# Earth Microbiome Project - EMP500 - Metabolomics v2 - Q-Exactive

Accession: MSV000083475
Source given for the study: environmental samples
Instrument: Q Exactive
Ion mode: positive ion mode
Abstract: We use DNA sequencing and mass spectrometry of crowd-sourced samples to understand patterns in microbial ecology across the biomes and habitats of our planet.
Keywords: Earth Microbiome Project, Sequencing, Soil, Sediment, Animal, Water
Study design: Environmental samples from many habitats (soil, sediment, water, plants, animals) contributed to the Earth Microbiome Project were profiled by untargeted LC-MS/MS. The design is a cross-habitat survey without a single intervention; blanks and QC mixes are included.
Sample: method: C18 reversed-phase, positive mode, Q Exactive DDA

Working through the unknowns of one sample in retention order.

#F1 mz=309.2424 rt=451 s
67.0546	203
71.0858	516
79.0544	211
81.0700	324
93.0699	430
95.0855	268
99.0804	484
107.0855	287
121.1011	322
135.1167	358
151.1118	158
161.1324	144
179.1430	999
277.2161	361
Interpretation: A weak lead: FA 18:3;O methyl ester, C19H32O3, [M+H]+.
Assigned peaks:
  277.2161: C18H29O2+ loss of CH4O
  179.1430: C12H19O+ loss of C7H14O2
  161.1324: C12H17+ loss of C7H16O3
  151.1118: C10H15O+ loss of C9H18O2
  107.0855: C8H11+
  99.0804: C6H11O+
  95.0855: C7H11+
  93.0699: C7H9+
  81.0700: C6H9+
  79.0544: C6H7+
  71.0858: C5H11+
  67.0546: C5H7+

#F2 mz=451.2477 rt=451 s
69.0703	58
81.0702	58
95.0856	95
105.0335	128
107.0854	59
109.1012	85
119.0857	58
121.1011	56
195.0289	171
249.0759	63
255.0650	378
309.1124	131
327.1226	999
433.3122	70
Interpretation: C28H35O5+; most likely C28H34O5 as [M+H]+. No structure assigned.
Assigned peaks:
  327.1226: C19H19O5+ loss of C9H16
  309.1124: C19H17O4+ loss of C9H18O
  255.0650: C15H11O4+ loss of C13H24O
  249.0759: C13H13O5+
  195.0289: C9H7O5+
  119.0857: C9H11+
  109.1012: C8H13+
  107.0854: C8H11+
  105.0335: C7H5O+
  95.0856: C7H11+
  81.0702: C6H9+
  69.0703: C5H9+

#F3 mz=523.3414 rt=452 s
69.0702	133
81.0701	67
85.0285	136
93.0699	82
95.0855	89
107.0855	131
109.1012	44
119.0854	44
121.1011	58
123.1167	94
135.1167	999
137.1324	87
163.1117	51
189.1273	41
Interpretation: Best ion formula, uncertain: C33H47O5+.
Assigned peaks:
  189.1273: C13H17O+
  163.1117: C11H15O+
  137.1324: C10H17+
  123.1167: C9H15+
  119.0854: C9H11+
  109.1012: C8H13+
  107.0855: C8H11+
  95.0855: C7H11+
  93.0699: C7H9+
  85.0285: C4H5O2+
  81.0701: C6H9+
  69.0702: C5H9+

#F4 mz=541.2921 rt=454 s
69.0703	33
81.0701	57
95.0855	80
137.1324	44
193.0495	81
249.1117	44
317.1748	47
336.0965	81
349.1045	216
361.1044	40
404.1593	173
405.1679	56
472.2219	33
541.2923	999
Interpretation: Best ion formula, uncertain: C33H42NaO5+.
Possible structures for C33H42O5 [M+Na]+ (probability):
  Hypercalin B, C=C(C)C1CCC(C)(O)C1CC1=C(O)C(=C(O)c2ccccc2)C(=O)C(CC=C(C)C)(CC=C(C)C)C1=O: 21%
  CC(C)=CCC1=C(O)C2(CC=C(C)C)C(=O)C(C(=O)c3cccc(O)c3)(CC(CC=C(C)C)C2(C)C)C1=O: 4%
  none of these: 75%
Assigned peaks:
  541.2923: C33H42NaO5+ precursor
  472.2219: C28H33NaO5+•
  405.1679: C23H26NaO5+ loss of C10H16
  404.1593: C23H25NaO5+•
  361.1044: C20H18NaO5+ loss of C13H24
  349.1045: C19H18NaO5+ loss of C14H24
  336.0965: C18H17NaO5+•
  317.1748: C19H25O4+
  249.1117: C14H17O4+
  193.0495: C10H9O4+
  137.1324: C10H17+
  95.0855: C7H11+
  81.0701: C6H9+
  69.0703: C5H9+

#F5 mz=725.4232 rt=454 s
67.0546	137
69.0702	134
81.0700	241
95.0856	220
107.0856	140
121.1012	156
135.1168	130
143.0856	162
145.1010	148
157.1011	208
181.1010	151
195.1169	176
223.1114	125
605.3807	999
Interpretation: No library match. Tentative formulas, best first: C40H62NaO10+, score 0.19. Fragments with one fitting formula: 157.1011 C12H13+, 143.0856 C11H11+, 107.0856 C8H11+, 95.0856 C7H11+, 81.0700 C6H9+, 69.0702 C5H9+, 67.0546 C5H7+.

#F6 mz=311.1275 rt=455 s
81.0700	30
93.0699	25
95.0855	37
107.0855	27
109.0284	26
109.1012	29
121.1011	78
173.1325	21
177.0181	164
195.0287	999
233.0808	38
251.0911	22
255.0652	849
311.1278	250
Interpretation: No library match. Formula: undetermined. Neutral losses: C4H8 to 255.0652.

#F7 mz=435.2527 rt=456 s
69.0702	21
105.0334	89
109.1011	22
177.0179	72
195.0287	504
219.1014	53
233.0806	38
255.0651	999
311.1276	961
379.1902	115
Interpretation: C28H35O4+; most likely C28H34O4 as [M+H]+. No structure assigned.
Assigned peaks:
  379.1902: C24H27O4+ loss of C4H8
  311.1276: C19H19O4+ loss of C9H16
  255.0651: C15H11O4+ loss of C13H24
  219.1014: C13H15O3+
  177.0179: C9H5O4+
  105.0334: C7H5O+

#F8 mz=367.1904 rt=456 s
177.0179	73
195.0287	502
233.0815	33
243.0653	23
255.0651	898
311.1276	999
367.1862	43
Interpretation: [M+H]+ of C23H26O4; a weak lead is Clusiaphenone B, CC(C)=CCc1c(O)c(CC=C(C)C)c(O)c(C(=O)c2ccccc2)c1O or something close to it.
Possible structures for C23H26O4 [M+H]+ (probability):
  Clusiaphenone B, CC(C)=CCc1c(O)c(CC=C(C)C)c(O)c(C(=O)c2ccccc2)c1O: 30%
  none of these: 70%
Assigned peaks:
  367.1862: C23H27O4+ precursor
  311.1276: C19H19O4+ loss of C4H8
  255.0651: C15H11O4+ loss of C8H16
  177.0179: C9H5O4+ loss of C14H22
